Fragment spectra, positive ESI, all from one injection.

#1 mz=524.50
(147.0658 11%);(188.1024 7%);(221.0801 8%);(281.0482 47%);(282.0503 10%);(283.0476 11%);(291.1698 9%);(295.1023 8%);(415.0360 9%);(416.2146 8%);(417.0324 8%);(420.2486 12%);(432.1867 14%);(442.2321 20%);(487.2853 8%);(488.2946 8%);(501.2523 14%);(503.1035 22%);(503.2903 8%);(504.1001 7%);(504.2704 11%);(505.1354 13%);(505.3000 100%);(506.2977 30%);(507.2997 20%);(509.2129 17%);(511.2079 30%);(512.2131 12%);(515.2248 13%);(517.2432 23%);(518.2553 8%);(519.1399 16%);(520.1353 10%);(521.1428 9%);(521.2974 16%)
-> Likely siloxane background ion. This scan alone may not settle the call. RT = 6.7 min

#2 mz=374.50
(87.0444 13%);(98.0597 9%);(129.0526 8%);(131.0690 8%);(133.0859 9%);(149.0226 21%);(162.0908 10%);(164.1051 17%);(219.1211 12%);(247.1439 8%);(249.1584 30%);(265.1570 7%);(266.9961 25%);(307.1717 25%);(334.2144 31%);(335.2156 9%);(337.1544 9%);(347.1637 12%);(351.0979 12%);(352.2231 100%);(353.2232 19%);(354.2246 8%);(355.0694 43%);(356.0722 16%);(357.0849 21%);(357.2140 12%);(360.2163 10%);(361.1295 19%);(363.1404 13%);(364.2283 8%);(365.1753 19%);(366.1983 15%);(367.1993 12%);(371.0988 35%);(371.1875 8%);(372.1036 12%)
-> Likely siloxane background ion. This scan alone may not settle the call. RT = 6.7 min

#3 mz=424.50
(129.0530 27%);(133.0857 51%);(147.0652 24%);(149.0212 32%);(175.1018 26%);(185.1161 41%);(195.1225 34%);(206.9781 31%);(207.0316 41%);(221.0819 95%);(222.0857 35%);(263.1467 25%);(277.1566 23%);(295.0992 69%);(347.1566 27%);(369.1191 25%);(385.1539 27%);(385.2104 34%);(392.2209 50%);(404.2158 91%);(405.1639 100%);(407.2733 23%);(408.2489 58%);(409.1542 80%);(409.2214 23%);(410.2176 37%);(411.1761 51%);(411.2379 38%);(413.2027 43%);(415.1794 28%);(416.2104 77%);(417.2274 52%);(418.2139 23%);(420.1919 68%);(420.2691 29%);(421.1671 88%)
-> Likely siloxane background ion. This scan alone may not settle the call. RT = 6.7 min

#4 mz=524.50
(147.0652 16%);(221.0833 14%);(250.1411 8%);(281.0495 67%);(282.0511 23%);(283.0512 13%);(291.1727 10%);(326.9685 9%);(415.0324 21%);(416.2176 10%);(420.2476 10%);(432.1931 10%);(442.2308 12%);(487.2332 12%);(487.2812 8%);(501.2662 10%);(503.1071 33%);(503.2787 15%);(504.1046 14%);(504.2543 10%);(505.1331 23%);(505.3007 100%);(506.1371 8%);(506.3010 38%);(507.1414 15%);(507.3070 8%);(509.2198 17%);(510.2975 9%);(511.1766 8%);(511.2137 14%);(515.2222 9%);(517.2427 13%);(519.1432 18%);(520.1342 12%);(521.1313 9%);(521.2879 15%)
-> Likely siloxane background ion. This scan alone may not settle the call. RT = 6.7 min

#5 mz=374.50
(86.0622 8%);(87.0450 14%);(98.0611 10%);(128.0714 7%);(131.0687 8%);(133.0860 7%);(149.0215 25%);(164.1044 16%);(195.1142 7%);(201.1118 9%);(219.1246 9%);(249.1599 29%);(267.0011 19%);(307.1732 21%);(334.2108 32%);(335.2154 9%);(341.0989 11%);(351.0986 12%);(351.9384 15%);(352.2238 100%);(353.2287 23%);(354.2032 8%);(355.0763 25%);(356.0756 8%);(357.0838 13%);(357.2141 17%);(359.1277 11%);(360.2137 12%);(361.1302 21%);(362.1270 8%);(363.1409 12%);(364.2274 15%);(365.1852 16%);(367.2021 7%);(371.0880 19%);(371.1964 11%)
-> Likely siloxane background ion. This scan alone may not settle the call. RT = 6.7 min

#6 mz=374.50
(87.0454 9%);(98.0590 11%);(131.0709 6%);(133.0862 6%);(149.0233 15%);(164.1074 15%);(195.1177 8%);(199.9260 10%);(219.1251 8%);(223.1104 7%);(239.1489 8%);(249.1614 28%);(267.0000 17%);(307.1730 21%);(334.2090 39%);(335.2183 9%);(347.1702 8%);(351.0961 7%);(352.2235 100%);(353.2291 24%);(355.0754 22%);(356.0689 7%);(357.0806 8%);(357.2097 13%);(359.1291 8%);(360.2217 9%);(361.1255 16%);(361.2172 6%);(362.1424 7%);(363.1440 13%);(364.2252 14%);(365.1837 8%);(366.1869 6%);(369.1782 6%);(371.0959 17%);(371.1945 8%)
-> Likely siloxane background ion. This scan alone may not settle the call. RT = 6.7 min

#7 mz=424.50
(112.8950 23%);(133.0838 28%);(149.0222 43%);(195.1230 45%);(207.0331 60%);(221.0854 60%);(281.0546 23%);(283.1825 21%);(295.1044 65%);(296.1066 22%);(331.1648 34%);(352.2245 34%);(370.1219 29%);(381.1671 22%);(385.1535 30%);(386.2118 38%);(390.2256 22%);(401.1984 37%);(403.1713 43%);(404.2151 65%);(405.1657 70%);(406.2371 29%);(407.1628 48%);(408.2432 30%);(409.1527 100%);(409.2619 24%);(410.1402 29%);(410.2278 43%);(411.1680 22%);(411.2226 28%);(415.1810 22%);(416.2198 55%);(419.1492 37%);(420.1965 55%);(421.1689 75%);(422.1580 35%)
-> Likely siloxane background ion. This scan alone may not settle the call. RT = 6.7 min

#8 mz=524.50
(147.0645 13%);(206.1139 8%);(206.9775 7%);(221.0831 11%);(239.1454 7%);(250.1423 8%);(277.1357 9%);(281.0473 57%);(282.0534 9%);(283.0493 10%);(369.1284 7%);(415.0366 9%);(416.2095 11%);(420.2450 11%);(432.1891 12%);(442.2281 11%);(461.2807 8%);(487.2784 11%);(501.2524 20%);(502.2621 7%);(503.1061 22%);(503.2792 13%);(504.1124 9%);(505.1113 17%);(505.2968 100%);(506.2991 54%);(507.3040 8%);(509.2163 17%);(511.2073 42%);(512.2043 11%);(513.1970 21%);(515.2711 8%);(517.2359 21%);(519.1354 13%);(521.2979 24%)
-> Likely siloxane background ion. This scan alone may not settle the call. RT = 6.6 min

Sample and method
Sample origin: Homo sapiens
Acquired on: TripleTOF 5600+
Material: serum
Clinical group: NASH without carcinoma
Method: SWATH positive mode
Project: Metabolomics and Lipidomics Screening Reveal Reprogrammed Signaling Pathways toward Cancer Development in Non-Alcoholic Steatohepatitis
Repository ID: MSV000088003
